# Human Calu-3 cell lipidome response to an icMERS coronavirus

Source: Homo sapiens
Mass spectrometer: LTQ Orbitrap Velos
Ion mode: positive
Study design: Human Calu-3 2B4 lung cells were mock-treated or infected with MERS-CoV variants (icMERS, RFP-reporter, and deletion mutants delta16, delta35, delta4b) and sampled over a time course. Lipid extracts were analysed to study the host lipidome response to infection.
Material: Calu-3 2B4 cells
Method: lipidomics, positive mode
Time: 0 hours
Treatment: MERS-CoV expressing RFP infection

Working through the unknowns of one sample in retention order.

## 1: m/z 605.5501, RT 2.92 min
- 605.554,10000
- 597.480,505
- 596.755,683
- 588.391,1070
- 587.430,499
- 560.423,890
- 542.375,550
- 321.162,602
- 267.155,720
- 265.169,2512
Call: The ion is C39H73O4+. A better scan would help confirm this.

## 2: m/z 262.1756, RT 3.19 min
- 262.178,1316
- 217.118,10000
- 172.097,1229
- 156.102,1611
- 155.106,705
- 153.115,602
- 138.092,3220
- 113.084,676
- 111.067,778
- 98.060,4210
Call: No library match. Formula candidates: C11H24N3O4+ (89% of fragment height). Precursor loses C2H7N to 217.118. By mass alone: 172.097 C8H14NO3+, 156.102 C8H14NO2+, 98.060 C5H8NO+.

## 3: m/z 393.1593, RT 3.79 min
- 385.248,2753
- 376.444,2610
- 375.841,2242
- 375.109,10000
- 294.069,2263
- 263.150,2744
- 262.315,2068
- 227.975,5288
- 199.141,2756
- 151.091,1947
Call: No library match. No formula scored well.

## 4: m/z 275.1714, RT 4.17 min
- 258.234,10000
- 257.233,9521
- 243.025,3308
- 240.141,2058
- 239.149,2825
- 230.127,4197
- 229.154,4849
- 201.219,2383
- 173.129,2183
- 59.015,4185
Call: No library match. No formula scored well. By mass alone: 173.129 C8H17N2O2+.

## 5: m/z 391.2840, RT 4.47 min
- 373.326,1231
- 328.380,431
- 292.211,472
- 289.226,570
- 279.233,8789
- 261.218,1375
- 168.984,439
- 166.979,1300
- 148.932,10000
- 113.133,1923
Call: Ion formula probably C24H39O4+. Much of the strong signal is not assigned to this ion.

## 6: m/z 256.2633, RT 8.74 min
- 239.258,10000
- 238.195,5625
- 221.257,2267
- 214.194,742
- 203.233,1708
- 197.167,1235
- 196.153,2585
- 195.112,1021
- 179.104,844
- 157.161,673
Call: Ion formula probably C16H34NO+. Much of the strong signal is not assigned to this ion.

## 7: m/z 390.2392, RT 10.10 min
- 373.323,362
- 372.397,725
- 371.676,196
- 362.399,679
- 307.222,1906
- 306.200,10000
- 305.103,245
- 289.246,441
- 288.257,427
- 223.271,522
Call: Ion formula probably C21H32N3O4+. A better scan would help confirm this. Much of the strong signal is not assigned to this ion.

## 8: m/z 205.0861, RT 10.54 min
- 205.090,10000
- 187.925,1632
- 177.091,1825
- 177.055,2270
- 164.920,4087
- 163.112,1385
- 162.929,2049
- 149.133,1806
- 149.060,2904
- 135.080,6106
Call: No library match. No formula scored well. Precursor loses CO to 177.091, C2H4 to 177.055. By mass alone: 135.080 C9H11O+.

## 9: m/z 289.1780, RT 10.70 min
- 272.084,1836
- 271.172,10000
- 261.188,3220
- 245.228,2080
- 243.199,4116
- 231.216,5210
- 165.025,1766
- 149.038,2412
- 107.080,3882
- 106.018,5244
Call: Ion formula probably C18H25O3+. A better scan would help confirm this. Much of the strong signal is not assigned to this ion.

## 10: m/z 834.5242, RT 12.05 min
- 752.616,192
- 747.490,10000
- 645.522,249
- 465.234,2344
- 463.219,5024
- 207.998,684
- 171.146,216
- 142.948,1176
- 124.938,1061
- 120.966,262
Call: Ion formula probably C44H78NNaO10P+. Another ion of the same compound would help confirm this.

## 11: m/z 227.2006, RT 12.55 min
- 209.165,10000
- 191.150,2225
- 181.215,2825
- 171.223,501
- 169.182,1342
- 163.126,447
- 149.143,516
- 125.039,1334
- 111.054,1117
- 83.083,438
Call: Ion formula probably C14H27O2+. May be an in-source fragment. Much of the strong signal is not assigned to this ion.

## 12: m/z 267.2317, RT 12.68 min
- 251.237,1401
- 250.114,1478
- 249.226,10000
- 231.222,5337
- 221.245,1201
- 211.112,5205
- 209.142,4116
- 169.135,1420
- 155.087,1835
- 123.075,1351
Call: Ion formula probably C17H31O2+. Much of the strong signal is not assigned to this ion.

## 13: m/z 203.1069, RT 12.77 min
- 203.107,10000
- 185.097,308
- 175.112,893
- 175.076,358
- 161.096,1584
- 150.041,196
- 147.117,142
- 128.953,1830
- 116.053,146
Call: The ion is C13H15O2+. (p = 0.97)

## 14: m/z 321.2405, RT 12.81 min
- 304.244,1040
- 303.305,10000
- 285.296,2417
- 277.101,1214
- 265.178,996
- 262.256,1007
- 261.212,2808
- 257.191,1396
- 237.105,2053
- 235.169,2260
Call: Ion formula probably C20H33O3+. A better scan would help confirm this. Much of the strong signal is not assigned to this ion.

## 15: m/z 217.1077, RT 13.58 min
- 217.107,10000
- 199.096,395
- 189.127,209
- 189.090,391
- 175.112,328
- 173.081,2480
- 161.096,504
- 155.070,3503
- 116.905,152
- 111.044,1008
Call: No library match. Formula candidates: C10H17O5+ (57% of fragment height). The first would be C10H16O5 as [M+H]+. Precursor loses H2O to 199.096. By mass alone: 155.070 C8H11O3+, 111.044 C6H7O2+.
